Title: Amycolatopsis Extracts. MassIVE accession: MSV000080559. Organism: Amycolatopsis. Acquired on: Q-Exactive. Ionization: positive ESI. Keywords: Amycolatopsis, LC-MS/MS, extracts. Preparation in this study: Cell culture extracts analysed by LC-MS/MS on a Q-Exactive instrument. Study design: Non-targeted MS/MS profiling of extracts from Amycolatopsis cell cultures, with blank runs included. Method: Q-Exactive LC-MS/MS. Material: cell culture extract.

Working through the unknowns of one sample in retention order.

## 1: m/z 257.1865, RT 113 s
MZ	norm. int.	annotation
144.102	1.00	C7H14NO2+
86.097	0.16	C5H12N+
98.097	0.14	C6H12N+
257.187	0.04	C13H25N2O3+ precursor
Annotation: C13H25N2O3+; most likely C13H24N2O3 as [M+H]+. No structure assigned. Class: Carboxylic acids and derivatives. (p = 0.85).
Possible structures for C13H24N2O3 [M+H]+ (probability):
- 1-(2-amino-4-methylpentanoyl)azepane-2-carboxylic acid, CC(C)CC(N)C(=O)N1CCCCCC1C(=O)O 0.10
- not listed 0.90

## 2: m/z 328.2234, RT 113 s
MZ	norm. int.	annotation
229.155	1.00	C11H21N2O3+ (loss of C5H9NO)
183.149	0.35	C10H19N2O+
116.071	0.32	C5H10NO2+
215.139	0.29	C10H19N2O3+
86.097	0.28	C5H12N+
328.224	0.26	C16H30N3O4+ precursor
185.165	0.20	C10H21N2O+
211.144	0.16	C11H19N2O2+
169.134	0.13	C9H17N2O+
197.129	0.13	C10H17N2O2+
Annotation: C16H30N3O4+; most likely C16H29N3O4 as [M+H]+. No structure assigned. Class: Carboxylic acids and derivatives. (p = 1.00).
Possible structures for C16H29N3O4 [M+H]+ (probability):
- Val-Leu-Pro, CC(C)CC(NC(=O)C(N)C(C)C)C(=O)N1CCCC1C(=O)O 0.30
- Val-Ile-Pro, CCC(C)C(NC(=O)C(N)C(C)C)C(=O)N1CCCC1C(=O)O 0.11
- Diprotin B, CC(C)CC(NC(=O)C1CCCN1C(=O)C(N)C(C)C)C(=O)O 0.06
- Leu-Val-Pro, CC(C)CC(N)C(=O)NC(C(=O)N1CCCC1C(=O)O)C(C)C 0.03
- CCC(C)C(NC(=O)C1CCCN1C(=O)C(N)C(C)C)C(=O)O 0.03
- not listed 0.47

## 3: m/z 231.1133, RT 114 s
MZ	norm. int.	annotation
231.113	1.00	C13H15N2O2+ precursor
86.097	0.33
83.061	0.27	C4H7N2+
131.049	0.11	C9H7O+
103.054	0.09	C8H7+
158.097	0.08	C11H12N+ (loss of C2H3NO2)
107.049	0.06	C7H7O+
132.102	0.05
214.086	0.03	C13H12NO2+ (loss of NH3)
188.070	0.03	C11H10NO2+ (loss of C2H5N)
Annotation: C13H15N2O2+; most likely C13H14N2O2 as [M+H]+. No structure assigned. (p = 0.74).
Possible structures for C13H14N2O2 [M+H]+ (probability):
- 2-(4-methylimidazol-1-yl)-3-phenylpropanoic acid, Cc1cn(C(Cc2ccccc2)C(=O)O)cn1 0.41
- 2-(5-methylimidazol-1-yl)-3-phenylpropanoic acid, Cc1cncn1C(Cc1ccccc1)C(=O)O 0.11
- 2-(2-methylimidazol-1-yl)-3-phenylpropanoic acid, Cc1nccn1C(Cc1ccccc1)C(=O)O 0.07
- not listed 0.41

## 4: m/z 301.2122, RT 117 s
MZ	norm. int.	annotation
156.138	1.00	C9H18NO+
283.143	0.27
283.107	0.14
255.149	0.13
88.076	0.09	C4H10NO+
269.122	0.06
86.097	0.06	C5H12N+
211.088	0.03
237.141	0.03
Annotation: Ion formula probably C15H29N2O4+. A better scan would help confirm this. (p = 0.73)

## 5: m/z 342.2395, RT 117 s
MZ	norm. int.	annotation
86.097	1.00	C5H12N+
116.071	0.74	C5H10NO2+
199.181	0.65	C11H23N2O+
227.176	0.25	C12H23N2O2+
Annotation: [M+H]+ of C17H31N3O4; a weak lead is Leu-Ile-Pro, CCC(C)C(NC(=O)C(N)CC(C)C)C(=O)N1CCCC1C(=O)O or something close to it. (p = 0.51).
Possible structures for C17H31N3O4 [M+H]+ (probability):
- Ile-Ile-Pro, CCC(C)C(N)C(=O)NC(C(=O)N1CCCC1C(=O)O)C(C)CC 0.10
- Leu-Leu-Pro, CC(C)CC(N)C(=O)NC(CC(C)C)C(=O)N1CCCC1C(=O)O 0.06
- Leu-Ile-Pro, CCC(C)C(NC(=O)C(N)CC(C)C)C(=O)N1CCCC1C(=O)O 0.05
- Ile-Leu-Pro, CCC(C)C(N)C(=O)NC(CC(C)C)C(=O)N1CCCC1C(=O)O 0.05
- not listed 0.74

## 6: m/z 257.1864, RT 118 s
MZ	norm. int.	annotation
144.102	1.00	C7H14NO2+
86.097	0.16	C5H12N+
121.065	0.10	C8H9O+
98.096	0.04	C6H12N+
257.187	0.04	C13H25N2O3+ precursor
137.107	0.03
116.071	0.03
Annotation: C13H25N2O3+; most likely C13H24N2O3 as [M+H]+. No structure assigned. Class: Carboxylic acids and derivatives. (p = 0.84).
Possible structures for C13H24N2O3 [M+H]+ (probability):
- 1-(2-amino-4-methylpentanoyl)azepane-2-carboxylic acid, CC(C)CC(N)C(=O)N1CCCCCC1C(=O)O 0.10
- not listed 0.90

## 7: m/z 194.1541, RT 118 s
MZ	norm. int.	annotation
194.154	1.00	C12H20NO+ precursor
165.115	0.14	C10H15NO+•
135.044	0.11
136.112	0.06	C9H14N+ (loss of C3H6O)
138.128	0.03	C9H16N+ (loss of C3H4O)
150.091	0.02	C9H12NO+ (loss of C3H8)
105.070	0.02	C8H9+ (loss of C4H11NO)
136.076	0.02	C8H10NO+ (loss of C4H10)
97.065	0.02	C6H9O+ (loss of C6H11N)
166.123	0.02	C10H16NO+ (loss of C2H4)
Annotation: C12H20NO+; most likely C12H19NO as [M+H]+. No structure assigned. (p = 0.85)

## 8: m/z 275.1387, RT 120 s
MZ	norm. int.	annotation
275.139	1.00	C15H19N2O3+ precursor
132.081	0.14	C9H10N+
188.071	0.12	C11H10NO2+ (loss of C4H9NO)
178.086	0.09	C10H12NO2+ (loss of C5H7NO)
146.060	0.05	C9H8NO+
116.107	0.03	C6H14NO+
229.132	0.02	C14H17N2O+ (loss of CH2O2)
201.139	0.02	C13H17N2+ (loss of C2H2O3)
86.096	0.01	C5H12N+
183.121	0.01
Annotation: [M+H]+ of C15H18N2O3; best candidate, uncertain: O=C(O)C1CCCN1C(=O)C1CNc2ccccc2C1. A better scan would help confirm this. (p = 0.59).
Possible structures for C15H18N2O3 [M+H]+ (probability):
- O=C(O)C1CCCN1C(=O)C1CNc2ccccc2C1 0.59
- O=C(O)C1CCCN1C(=O)C1Cc2ccccc2CN1 0.04
- not listed 0.37

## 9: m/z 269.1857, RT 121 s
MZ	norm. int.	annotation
172.133	1.00	C9H18NO2+ (loss of C5H7NO)
269.186	0.44	C14H25N2O3+ precursor
126.128	0.17	C8H16N+
152.144	0.06	C10H18N+
Annotation: Ion formula probably C14H25N2O3+. (p = 0.51)

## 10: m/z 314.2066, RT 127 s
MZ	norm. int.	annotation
201.123	1.00	C9H17N2O3+
155.118	0.49	C8H15N2O+
197.129	0.33	C10H17N2O2+
169.134	0.25	C9H17N2O+
112.112	0.21	C7H14N+
86.097	0.20	C5H12N+
98.097	0.14	C6H12N+
314.207	0.11	C15H28N3O4+ precursor
141.139	0.07	C8H17N2+
Annotation: C15H28N3O4+; most likely C15H27N3O4 as [M+H]+. No structure assigned. Class: Carboxylic acids and derivatives. (p = 0.70)

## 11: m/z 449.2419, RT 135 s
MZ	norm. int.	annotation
229.155	1.00	C11H21N2O3+
350.205	0.70
279.134	0.68	C14H19N2O4+
287.196	0.67	C14H27N2O4+
140.143	0.32	C9H18N+
86.097	0.28	C5H12N+
253.152	0.26
136.076	0.16	C8H10NO+
138.053	0.13
193.097	0.11	C10H13N2O2+
Annotation: C22H33N4O6+; most likely C22H32N4O6 as [M+H]+. No structure assigned. (p = 0.76)

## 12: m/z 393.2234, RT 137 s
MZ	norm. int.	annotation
114.091	1.00	C6H12NO+
273.181	0.67	C13H25N2O4+
231.170	0.18	C11H23N2O3+
86.096	0.17	C5H12N+
309.180	0.15	C16H25N2O4+ (loss of CH8O4)
128.107	0.15	C7H14NO+
227.175	0.09	C12H23N2O2+
174.112	0.06	C8H16NO3+
216.123	0.06	C10H18NO4+
150.091	0.06	C9H12NO+
Annotation: C17H33N2O8+; most likely C17H32N2O8 as [M+H]+. No structure assigned. (p = 0.74)

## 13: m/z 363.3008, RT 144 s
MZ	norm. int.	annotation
363.301	1.00	C22H39N2O2+ precursor
178.159	0.26	C12H20N+
220.206	0.13	C15H26N+
232.206	0.10	C16H26N+
317.295	0.10	C21H37N2+ (loss of CH2O2)
249.232	0.09	C16H29N2+
176.143	0.07	C12H18N+
218.190	0.06	C15H24N+
88.039	0.06	C3H6NO2+
161.132	0.03	C12H17+
Annotation: C22H39N2O2+; most likely C22H38N2O2 as [M+H]+. No structure assigned. Class: Carboxylic acids and derivatives. (p = 0.86)

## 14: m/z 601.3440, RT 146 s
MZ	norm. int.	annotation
230.139	1.00	C11H20NO4+
309.180	0.91	C16H25N2O4+
517.302	0.77
547.313	0.76	C28H43N4O7+ (loss of 3 H2O)
229.155	0.67	C11H21N2O3+
261.160	0.67	C15H21N2O2+
565.324	0.67	C28H45N4O8+ (loss of 2 H2O)
326.207	0.62	C16H28N3O4+
291.170	0.59	C16H23N2O3+
212.128	0.55	C11H18NO3+
Annotation: C28H49N4O10+; most likely C28H48N4O10 as [M+H]+. No structure assigned. (p = 0.71)

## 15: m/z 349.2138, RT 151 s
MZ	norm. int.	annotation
236.128	1.00	C13H18NO3+
246.222	0.33	C17H28N+
190.123	0.22	C12H16NO+
140.143	0.17	C9H18N+
349.214	0.13	C19H29N2O4+ precursor
165.055	0.09	C9H9O3+
136.076	0.06	C8H10NO+
86.097	0.05	C5H12N+
Annotation: C19H29N2O4+; most likely C19H28N2O4 as [M+H]+. No structure assigned. (p = 0.73)
